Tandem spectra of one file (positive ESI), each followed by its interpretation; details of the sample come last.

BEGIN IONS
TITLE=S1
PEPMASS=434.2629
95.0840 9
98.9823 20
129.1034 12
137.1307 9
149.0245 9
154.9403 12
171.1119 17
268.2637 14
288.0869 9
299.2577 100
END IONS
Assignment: A weak lead: LPE 16:1, C21H42NO7P, [M+H-H2O]+. Another ion of the same compound would help confirm this. (p = 0.56). Retention 592 s.

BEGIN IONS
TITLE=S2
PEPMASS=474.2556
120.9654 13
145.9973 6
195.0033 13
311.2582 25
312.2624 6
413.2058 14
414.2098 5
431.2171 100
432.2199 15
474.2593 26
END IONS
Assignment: Fragments: 431.2171 C19H37NaO7P+, 311.2582 C19H35O3+. A weak lead: LPE 16:1, C21H42NO7P, [M+Na]+. (p = 0.51). Retention 593 s.

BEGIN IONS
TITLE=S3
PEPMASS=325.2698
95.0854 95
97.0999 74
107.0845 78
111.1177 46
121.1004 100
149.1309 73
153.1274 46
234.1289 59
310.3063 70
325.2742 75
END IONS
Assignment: Low-mass fragments fit 111.1177 C8H15+, 97.0999 C7H13+, 95.0854 C7H11+. Tentative formulas, best first: C20H37O3+ (score 0.38, explains 45%). Retention 603 s.

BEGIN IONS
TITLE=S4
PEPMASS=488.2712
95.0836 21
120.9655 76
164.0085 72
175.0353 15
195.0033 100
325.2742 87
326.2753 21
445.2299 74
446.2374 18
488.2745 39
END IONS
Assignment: Likely the lipid LPE 17:1 (C22H44NO7P, [M+Na]+). (p = 0.75). Retention 608 s.

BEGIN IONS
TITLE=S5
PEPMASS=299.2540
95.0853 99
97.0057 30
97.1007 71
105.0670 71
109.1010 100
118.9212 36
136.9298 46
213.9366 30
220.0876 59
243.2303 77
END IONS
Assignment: Low-mass fragments fit 109.1010 C8H13+, 97.1007 C7H13+. Tentative formulas, best first: C18H35O3+ (score 0.11, explains 42%). Retention 620 s.

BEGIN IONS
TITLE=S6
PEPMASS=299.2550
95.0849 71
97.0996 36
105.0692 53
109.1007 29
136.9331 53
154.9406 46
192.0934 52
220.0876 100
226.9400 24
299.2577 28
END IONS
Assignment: Low-mass fragments fit 97.0996 C7H13+. Retention 621 s.

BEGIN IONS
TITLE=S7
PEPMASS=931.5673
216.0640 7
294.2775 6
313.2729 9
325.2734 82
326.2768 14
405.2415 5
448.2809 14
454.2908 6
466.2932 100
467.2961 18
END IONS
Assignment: Tentative composition C44H89N2O14P2+. Likely class: Glycerophospholipids. (p = 0.81). Retention 629 s.

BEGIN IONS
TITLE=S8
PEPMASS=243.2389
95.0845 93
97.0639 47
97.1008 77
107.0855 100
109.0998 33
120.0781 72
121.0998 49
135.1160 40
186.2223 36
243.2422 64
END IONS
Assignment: Tentative formulas, best first: C14H31N2O+ (score 0.09, explains 66%). Retention 630 s.

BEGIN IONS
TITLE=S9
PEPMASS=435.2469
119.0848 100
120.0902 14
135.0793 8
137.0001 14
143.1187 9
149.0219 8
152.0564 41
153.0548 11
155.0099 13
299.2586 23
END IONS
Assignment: Low-mass fragments fit 143.1187 C7H15N2O+. Retention 633 s.

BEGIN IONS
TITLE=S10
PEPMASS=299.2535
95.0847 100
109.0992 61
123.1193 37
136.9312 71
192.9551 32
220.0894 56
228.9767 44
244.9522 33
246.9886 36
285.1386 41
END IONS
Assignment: Unknown. Retention 635 s.

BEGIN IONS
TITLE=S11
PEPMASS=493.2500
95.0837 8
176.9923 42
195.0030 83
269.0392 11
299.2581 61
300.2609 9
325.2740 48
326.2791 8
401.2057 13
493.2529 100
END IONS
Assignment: Likely the lipid LPG 15:0 (C21H43O9P, [M+Na]+). (p = 0.89). Retention 640 s.

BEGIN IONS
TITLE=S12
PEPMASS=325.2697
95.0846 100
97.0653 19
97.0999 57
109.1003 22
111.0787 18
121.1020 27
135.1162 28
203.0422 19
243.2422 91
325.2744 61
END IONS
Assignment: Low-mass fragments fit 121.1020 C9H13+, 97.0999 C7H13+. Retention 643 s.

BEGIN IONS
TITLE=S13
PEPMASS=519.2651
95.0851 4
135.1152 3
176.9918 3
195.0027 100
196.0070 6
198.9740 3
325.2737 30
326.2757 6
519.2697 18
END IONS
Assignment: A weak lead: LPG 17:1, C23H45O9P, [M+Na]+. (p = 0.57). Retention 643 s.

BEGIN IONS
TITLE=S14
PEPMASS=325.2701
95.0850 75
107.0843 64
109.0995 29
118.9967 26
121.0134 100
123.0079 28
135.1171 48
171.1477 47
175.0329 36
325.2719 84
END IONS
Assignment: Tentative composition C20H37O3+. May be an in-source fragment. Some main peaks are unassigned, so the spectrum may be mixed. Retention 656 s.

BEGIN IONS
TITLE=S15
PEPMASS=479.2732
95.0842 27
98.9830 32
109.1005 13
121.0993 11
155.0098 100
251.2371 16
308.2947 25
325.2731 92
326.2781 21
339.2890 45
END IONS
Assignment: Assigned ions: 339.2890 C21H39O3+, 325.2731 C20H37O3+, 251.2371 C17H31O+, 155.0098 C3H8O5P+, 98.9830 H4O4P+, 95.0842 C7H11+. Tentative composition C23H44O8P+. (p = 0.81). Retention 657 s.

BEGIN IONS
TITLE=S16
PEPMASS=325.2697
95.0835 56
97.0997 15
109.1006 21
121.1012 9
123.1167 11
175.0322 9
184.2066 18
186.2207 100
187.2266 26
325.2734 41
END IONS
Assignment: Low-mass fragments fit 123.1167 C9H15+, 121.1012 C9H13+, 97.0997 C7H13+. Retention 659 s.

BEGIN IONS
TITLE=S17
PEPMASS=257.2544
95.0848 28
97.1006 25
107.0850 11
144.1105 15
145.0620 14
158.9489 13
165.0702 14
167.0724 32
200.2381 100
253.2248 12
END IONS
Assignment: No annotation. Retention 663 s.

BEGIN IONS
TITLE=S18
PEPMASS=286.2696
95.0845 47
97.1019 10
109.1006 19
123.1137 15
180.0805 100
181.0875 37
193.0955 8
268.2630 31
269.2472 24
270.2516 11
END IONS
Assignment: Tentative composition C17H36NO2+. Some main peaks are unassigned, so the spectrum may be mixed. Retention 672 s.

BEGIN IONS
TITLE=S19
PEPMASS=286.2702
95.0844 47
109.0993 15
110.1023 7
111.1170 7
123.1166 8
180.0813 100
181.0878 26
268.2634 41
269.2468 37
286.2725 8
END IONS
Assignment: Fragment formulas: 269.2468 C17H33O2+, 268.2634 C17H34NO+, 109.0993 C8H13+, 95.0844 C7H11+. Tentative composition C17H36NO2+. (p = 0.71). Retention 673 s.

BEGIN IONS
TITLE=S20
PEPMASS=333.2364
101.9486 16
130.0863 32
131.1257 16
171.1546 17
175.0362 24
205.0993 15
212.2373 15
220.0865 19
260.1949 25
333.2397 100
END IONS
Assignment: Tentative composition C21H33O3+. This scan alone may not settle the call. Some main peaks are unassigned, so the spectrum may be mixed. Retention 701 s.

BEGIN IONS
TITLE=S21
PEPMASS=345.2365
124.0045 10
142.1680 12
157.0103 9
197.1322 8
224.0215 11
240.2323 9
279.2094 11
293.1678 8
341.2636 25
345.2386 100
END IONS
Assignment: Tentative composition C20H34NaO3+. Another ion of the same compound would help confirm this. Retention 707 s.

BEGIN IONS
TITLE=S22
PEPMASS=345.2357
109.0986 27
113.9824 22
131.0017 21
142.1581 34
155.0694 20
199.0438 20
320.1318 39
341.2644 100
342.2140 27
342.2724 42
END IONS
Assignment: Neutral losses: C8H13NO5 to 142.1581. Low-mass fragments fit 142.1581 C9H20N+. Retention 708 s.

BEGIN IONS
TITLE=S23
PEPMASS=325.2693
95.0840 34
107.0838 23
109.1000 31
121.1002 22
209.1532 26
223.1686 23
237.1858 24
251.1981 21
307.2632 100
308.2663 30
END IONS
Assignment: Tentative composition C20H37O3+. (p = 0.86). Retention 719 s.

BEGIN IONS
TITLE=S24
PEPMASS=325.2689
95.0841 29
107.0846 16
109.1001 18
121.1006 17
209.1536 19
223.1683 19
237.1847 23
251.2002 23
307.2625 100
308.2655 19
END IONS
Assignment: Tentative composition C20H37O3+. (p = 0.68). Retention 722 s.

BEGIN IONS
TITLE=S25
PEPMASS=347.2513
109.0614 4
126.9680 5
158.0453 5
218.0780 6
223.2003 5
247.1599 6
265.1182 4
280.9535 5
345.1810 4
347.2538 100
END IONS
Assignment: Tentative composition C20H36NaO3+. Another ion of the same compound would help confirm this. Retention 722 s.

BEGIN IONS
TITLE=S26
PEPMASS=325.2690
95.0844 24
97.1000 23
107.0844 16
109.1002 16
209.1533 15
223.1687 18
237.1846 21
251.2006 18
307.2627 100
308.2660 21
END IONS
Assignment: Assigned ions: 307.2627 C20H35O2+, 95.0844 C7H11+. Tentative composition C20H37O3+. (p = 0.68). Retention 725 s.

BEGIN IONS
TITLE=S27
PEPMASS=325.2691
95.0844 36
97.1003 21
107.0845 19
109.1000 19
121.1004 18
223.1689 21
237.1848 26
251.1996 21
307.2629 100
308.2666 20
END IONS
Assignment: Tentative composition C20H37O3+. (p = 0.68). Retention 726 s.

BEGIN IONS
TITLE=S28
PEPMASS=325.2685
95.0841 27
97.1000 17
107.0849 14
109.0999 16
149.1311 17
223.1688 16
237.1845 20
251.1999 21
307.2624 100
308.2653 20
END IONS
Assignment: Assigned ions: 307.2624 C20H35O2+, 95.0841 C7H11+. Tentative composition C20H37O3+. (p = 0.68). Retention 728 s.

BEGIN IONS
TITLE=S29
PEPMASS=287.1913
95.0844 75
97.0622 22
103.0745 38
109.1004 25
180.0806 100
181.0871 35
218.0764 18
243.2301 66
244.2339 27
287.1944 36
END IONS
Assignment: No confident match or formula. Retention 766 s.

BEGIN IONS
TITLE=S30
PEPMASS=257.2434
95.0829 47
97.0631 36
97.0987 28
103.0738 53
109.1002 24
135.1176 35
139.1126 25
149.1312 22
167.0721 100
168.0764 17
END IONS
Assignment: Assigned ions: 135.1176 C10H15+, 103.0738 C5H11O2+, 97.0987 C7H13+, 97.0631 C6H9O+. Tentative composition C16H33O2+. (p = 0.56). Retention 805 s.
Chance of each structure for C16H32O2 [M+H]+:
Methyl pentadecanoate, CCCCCCCCCCCCCCC(=O)OC 47%
none of these 53%

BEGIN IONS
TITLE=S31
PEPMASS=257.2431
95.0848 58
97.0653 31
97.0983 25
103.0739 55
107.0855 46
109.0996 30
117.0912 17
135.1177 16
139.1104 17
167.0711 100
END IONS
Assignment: Unassigned. Retention 808 s.

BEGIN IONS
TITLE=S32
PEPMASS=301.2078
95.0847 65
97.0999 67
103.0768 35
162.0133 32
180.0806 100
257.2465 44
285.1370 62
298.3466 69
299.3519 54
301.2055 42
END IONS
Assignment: Low-mass fragments fit 97.0999 C7H13+. Retention 808 s.

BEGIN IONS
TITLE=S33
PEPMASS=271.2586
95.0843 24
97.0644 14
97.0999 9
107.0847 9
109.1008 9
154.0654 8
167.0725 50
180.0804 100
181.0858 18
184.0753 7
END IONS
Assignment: Low-mass fragments fit 97.0999 C7H13+. Retention 828 s.

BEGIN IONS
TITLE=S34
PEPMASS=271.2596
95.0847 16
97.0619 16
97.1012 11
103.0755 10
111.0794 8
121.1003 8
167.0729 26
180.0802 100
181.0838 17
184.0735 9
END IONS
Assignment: No confident match or formula. Retention 829 s.

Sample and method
Species: Photorhabdus or Xenorhabdus
Instrument: impact
Preparation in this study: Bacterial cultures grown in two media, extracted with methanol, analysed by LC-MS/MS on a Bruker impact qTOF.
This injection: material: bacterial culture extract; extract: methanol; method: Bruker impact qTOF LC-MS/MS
Project: PhotoXeno Thai screen
